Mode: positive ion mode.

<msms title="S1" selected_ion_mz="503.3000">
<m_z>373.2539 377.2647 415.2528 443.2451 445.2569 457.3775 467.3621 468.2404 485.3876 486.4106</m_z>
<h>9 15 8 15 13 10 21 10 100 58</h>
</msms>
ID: Tentative composition C29H43O7+. Elutes at 520 s.

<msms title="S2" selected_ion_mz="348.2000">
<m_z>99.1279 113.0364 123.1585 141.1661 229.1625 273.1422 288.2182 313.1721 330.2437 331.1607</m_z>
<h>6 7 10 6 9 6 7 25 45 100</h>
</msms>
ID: Tentative composition C16H30NO7+. This scan alone may not settle the call. Elutes at 666 s.

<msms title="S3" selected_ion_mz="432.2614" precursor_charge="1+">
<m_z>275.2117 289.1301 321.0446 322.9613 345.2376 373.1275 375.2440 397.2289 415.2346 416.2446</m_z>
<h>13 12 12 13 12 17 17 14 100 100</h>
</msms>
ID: Losses from the precursor: NH3 to 415.2346. Formula candidates: C25H35N3NaO2+ 0.32. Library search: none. Elutes at 808 s.

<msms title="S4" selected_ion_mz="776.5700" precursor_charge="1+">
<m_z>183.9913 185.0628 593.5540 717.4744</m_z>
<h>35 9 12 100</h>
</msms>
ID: Tentative composition C42H81NO9P+. What was isolated is the M+2 isotope of that ion. Elutes at 1002 s.

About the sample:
Organism or sample type: Homo sapiens
Acquired on: LTQ Velos ETD
Clinical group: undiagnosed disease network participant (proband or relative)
Material: blood plasma
Method: LC-MS/MS lipidomics, positive mode
Dataset: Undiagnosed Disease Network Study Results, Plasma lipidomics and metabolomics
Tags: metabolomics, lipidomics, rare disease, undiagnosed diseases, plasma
